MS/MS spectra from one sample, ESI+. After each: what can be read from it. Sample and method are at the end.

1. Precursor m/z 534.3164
1. ion at 86.0964, 11 = C5H12N+
2. ion at 104.1070, 100 = C5H14NO+
3. ion at 475.2419, 76 = C21H41NaO8P+ (C3H9N lost)
4. ion at 476.2436, 7
5. ion at 534.3144, 65 = C24H50NNaO8P+ (precursor)
-> A weak lead: LPC 16:0;O, C24H50NO8P, [M+Na]+.

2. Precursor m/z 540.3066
1. ion at 86.0966, 10 = C5H12N+
2. ion at 104.1068, 100 = C5H14NO+
3. ion at 146.9819, 5 = C2H5NaO4P+
4. ion at 481.2312, 80 = C23H39NaO7P+ (C3H9N lost)
5. ion at 482.2344, 9
6. ion at 540.3052, 44 = C26H48NNaO7P+ (precursor)
-> Ion C26H48NNaO7P+, likely [M+Na]+ of C26H48NO7P; structure open.

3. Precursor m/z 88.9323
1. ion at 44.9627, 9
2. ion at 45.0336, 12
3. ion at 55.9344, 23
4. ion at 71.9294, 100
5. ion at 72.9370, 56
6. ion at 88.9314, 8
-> Likely inorganic or metal-containing ion.

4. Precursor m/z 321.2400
1. ion at 45.0344, 54
2. ion at 69.0688, 28 = C5H9+
3. ion at 89.0597, 20
4. ion at 104.1080, 15
5. ion at 107.0844, 18 = C8H11+
6. ion at 109.1002, 27 = C8H13+
7. ion at 119.0855, 18 = C9H11+
8. ion at 121.0986, 16
9. ion at 137.1311, 16
10. ion at 147.1133, 15
11. ion at 161.1304, 16
12. ion at 285.2155, 18
13. ion at 303.2281, 45 = C18H32NaO2+ (H2O lost)
14. ion at 321.2403, 100 = C18H34NaO3+ (precursor)
-> Ion formula probably C18H34NaO3+. This spectrum alone may not be enough to confirm it.

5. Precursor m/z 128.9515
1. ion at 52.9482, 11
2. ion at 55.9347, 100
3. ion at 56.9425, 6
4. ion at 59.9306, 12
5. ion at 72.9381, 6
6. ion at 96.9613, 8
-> Likely inorganic or metal-containing ion.

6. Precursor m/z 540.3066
1. ion at 86.0963, 5 = C5H12N+
2. ion at 104.1071, 100 = C5H14NO+
3. ion at 481.2310, 65 = C23H39NaO7P+ (C3H9N lost)
4. ion at 482.2362, 6
5. ion at 540.3042, 39 = C26H48NNaO7P+ (precursor)
-> Ion C26H48NNaO7P+, likely [M+Na]+ of C26H48NO7P; structure open.

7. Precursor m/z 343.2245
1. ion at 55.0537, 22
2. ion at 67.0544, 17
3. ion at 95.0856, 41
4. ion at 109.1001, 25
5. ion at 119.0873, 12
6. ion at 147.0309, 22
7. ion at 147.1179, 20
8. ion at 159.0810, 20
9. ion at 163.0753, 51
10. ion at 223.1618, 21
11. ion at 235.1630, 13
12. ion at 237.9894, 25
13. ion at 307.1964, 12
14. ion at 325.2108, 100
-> Ion C20H32NaO3+, likely [M+Na]+ of C20H32O3; structure open.

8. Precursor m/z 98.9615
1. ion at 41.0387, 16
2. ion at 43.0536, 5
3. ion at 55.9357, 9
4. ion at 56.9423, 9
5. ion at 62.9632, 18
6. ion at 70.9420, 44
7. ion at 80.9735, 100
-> Likely inorganic or metal-containing ion.

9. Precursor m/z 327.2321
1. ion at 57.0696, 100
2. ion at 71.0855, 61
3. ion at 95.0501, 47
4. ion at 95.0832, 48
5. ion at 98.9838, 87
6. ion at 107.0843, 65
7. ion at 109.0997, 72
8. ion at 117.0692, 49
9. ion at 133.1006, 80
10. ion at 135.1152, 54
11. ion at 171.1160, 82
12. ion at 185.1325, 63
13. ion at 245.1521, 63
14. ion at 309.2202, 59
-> Mass differences fit H2O to 309.2202. Fragments with one fitting formula: 171.1160 C13H15+, 133.1006 C10H13+, 117.0692 C9H9+, 71.0855 C5H11+, 57.0696 C4H9+.

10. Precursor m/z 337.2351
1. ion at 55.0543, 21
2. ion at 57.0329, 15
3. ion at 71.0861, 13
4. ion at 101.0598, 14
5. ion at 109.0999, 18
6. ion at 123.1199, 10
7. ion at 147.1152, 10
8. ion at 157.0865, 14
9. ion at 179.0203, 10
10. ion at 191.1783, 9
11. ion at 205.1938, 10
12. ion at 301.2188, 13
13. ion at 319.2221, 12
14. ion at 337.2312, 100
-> Fragments with one fitting formula: 101.0598 C5H9O2+, 71.0861 C5H11+, 57.0329 C3H5O+, 55.0543 C4H7+.

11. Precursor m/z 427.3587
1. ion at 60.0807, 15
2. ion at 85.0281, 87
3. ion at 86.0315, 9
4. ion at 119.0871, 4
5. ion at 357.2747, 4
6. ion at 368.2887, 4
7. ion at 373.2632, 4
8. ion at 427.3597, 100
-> Fragments with one fitting formula: 85.0281 C4H5O2+, 60.0807 C3H10N+. Often a marker: 85.0281 (the acylcarnitine marker); isomers are possible.

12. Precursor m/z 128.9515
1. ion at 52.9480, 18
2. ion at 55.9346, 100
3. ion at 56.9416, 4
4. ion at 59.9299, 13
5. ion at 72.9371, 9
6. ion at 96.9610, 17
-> Likely inorganic or metal-containing ion.

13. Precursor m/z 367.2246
1. ion at 57.0691, 12 = C4H9+
2. ion at 85.0281, 9 = C4H5O2+
3. ion at 86.0676, 9
4. ion at 135.1113, 8
5. ion at 151.1104, 11 = C10H15O+
6. ion at 163.1112, 11 = C11H15O+
7. ion at 183.1153, 10
8. ion at 199.1453, 12
9. ion at 245.2190, 9
10. ion at 278.9590, 8
11. ion at 281.2242, 9
12. ion at 349.2131, 52 = C22H30NaO2+ (H2O lost)
13. ion at 350.2748, 8
14. ion at 367.2231, 100 = C22H32NaO3+ (precursor)
-> Ion formula probably C22H32NaO3+.

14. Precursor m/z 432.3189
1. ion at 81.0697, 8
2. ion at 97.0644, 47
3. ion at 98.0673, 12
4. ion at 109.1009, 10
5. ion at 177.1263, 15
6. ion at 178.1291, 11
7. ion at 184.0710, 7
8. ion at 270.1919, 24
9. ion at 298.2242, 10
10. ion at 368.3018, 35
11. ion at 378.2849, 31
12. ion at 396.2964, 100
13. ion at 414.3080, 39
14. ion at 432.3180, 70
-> The ion is C27H43O4+. The selected precursor is its M+1 isotope peak.

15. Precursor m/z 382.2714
1. ion at 56.0501, 7 = C3H6N+
2. ion at 57.0704, 15 = C4H9+
3. ion at 60.0452, 9 = C2H6NO+
4. ion at 69.0698, 8 = C5H9+
5. ion at 70.0648, 10 = C4H8N+
6. ion at 81.0692, 9 = C6H9+
7. ion at 83.0859, 14 = C6H11+
8. ion at 95.0844, 8 = C7H11+
9. ion at 97.1004, 14 = C7H13+
10. ion at 111.1172, 10 = C8H15+
11. ion at 123.1160, 8 = C9H15+
12. ion at 266.2831, 100
13. ion at 284.2941, 61 = C18H38NO+ (H3PO4 lost)
14. ion at 382.2716, 7 = C18H41NO5P+ (precursor)
-> Probably SPBP 18:0;O2, C18H40NO5P, as [M+H]+.

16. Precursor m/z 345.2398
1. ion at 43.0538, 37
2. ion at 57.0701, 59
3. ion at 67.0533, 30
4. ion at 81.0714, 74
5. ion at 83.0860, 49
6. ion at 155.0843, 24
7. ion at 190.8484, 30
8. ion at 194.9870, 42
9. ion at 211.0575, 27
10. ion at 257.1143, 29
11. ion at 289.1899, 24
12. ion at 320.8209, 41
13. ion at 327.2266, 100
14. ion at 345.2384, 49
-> Fragments with one fitting formula: 83.0860 C6H11+, 67.0533 C5H7+, 57.0701 C4H9+, 43.0538 C3H7+.

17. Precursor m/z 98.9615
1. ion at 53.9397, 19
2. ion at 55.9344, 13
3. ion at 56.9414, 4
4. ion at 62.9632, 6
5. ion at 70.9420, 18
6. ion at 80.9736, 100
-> Likely inorganic or metal-containing ion.

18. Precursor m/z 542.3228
1. ion at 86.0963, 19 = C5H12N+
2. ion at 146.9814, 51 = C2H5NaO4P+
3. ion at 337.2727, 14 = C21H37O3+
4. ion at 359.2539, 5 = C21H36NaO3+
5. ion at 483.2477, 100 = C23H41NaO7P+ (C3H9N lost)
6. ion at 484.2506, 9
7. ion at 542.3209, 95 = C26H50NNaO7P+ (precursor)
-> Ion C26H50NNaO7P+, likely [M+Na]+ of C26H50NO7P; structure open. Class: Glycerophospholipids.

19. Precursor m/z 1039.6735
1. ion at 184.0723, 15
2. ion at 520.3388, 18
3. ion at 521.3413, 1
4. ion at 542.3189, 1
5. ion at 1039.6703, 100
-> Ion formula probably C52H101N2O14P2+.

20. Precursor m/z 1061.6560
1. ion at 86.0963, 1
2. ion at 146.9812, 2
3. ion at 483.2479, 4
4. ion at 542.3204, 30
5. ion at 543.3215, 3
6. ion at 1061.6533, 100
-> Ion formula probably C52H100N2NaO14P2+.

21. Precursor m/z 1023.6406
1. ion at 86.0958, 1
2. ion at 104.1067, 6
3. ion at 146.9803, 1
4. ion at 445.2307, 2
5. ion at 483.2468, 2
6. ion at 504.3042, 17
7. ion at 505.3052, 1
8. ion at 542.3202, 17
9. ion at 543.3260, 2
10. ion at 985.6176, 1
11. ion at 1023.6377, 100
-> Fragments with one fitting formula: 104.1067 C5H14NO+, 86.0958 C5H12N+. Often a marker: 104.1067 (choline); isomers are possible.

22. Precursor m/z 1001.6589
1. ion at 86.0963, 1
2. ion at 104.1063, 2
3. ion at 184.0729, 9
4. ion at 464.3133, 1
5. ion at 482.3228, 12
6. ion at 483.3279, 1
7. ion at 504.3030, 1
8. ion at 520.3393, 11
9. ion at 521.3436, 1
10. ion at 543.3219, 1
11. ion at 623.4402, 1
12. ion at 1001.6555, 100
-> Fragments with one fitting formula: 104.1063 C5H14NO+, 86.0963 C5H12N+. Often a marker: 104.1063 (choline); isomers are possible.

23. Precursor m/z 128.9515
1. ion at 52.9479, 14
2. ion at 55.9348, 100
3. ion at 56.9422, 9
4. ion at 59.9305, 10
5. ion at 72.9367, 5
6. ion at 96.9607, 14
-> Likely inorganic or metal-containing ion.

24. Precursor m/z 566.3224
1. ion at 86.0965, 19 = C5H12N+
2. ion at 146.9814, 36 = C2H5NaO4P+
3. ion at 361.2717, 5
4. ion at 383.2542, 14
5. ion at 507.2479, 100 = C25H41NaO7P+ (C3H9N lost)
6. ion at 508.2499, 9
7. ion at 566.3212, 82 = C28H50NNaO7P+ (precursor)
-> Probably LPC 20:4, C28H50NO7P, as [M+Na]+.

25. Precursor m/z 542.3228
1. ion at 86.0962, 23 = C5H12N+
2. ion at 104.1067, 8 = C5H14NO+
3. ion at 146.9815, 57 = C2H5NaO4P+
4. ion at 184.0728, 11
5. ion at 337.2724, 17 = C21H37O3+
6. ion at 359.2532, 6 = C21H36NaO3+
7. ion at 483.2472, 100 = C23H41NaO7P+ (C3H9N lost)
8. ion at 484.2511, 9
9. ion at 542.3209, 98 = C26H50NNaO7P+ (precursor)
-> Ion C26H50NNaO7P+, likely [M+Na]+ of C26H50NO7P; structure open. Class: Glycerophospholipids.

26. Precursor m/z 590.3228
1. ion at 86.0963, 20 = C5H12N+
2. ion at 146.9810, 30 = C2H5NaO4P+
3. ion at 385.2724, 5
4. ion at 407.2538, 19
5. ion at 531.2471, 100 = C27H41NaO7P+ (C3H9N lost)
6. ion at 532.2501, 9
7. ion at 590.3206, 82 = C30H50NNaO7P+ (precursor)
-> A weak lead: LPC 22:6, C30H50NO7P, [M+Na]+.

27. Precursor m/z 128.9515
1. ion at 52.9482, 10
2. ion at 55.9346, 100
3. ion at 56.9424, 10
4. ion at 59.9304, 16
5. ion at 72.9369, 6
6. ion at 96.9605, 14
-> Likely inorganic or metal-containing ion.

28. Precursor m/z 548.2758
1. ion at 120.9654, 19
2. ion at 145.9967, 5 = C2H6NNaO3P+
3. ion at 164.0074, 52 = C2H8NNaO4P+
4. ion at 385.2724, 19
5. ion at 407.2549, 34
6. ion at 505.2305, 100 = C25H39NaO7P+ (C2H5N lost)
7. ion at 506.2336, 13
8. ion at 548.2736, 75 = C27H44NNaO7P+ (precursor)
-> A weak lead: LPE 22:6, C27H44NO7P, [M+Na]+.

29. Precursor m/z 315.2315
1. ion at 81.0700, 54 = C6H9+
2. ion at 91.0541, 34 = C7H7+
3. ion at 93.0693, 32 = C7H9+
4. ion at 117.0698, 93 = C9H9+
5. ion at 119.0849, 29 = C9H11+
6. ion at 131.0857, 64 = C10H11+
7. ion at 145.1001, 57 = C11H13+
8. ion at 157.1005, 31 = C12H13+
9. ion at 159.1159, 42 = C12H15+
10. ion at 173.1314, 54 = C13H17+
11. ion at 187.1473, 31 = C14H19+
12. ion at 265.1936, 38 = C20H25+ (CH6O2 lost)
13. ion at 283.2056, 42 = C20H27O+ (CH4O lost)
14. ion at 315.2306, 100 = C21H31O2+ (precursor)
-> A weak lead: FA 20:5;O methyl ester, C21H32O3, [M+H-H2O]+.

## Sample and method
Sample origin: Homo sapiens
Instrument: 6545 Q-TOF LC/MS
Data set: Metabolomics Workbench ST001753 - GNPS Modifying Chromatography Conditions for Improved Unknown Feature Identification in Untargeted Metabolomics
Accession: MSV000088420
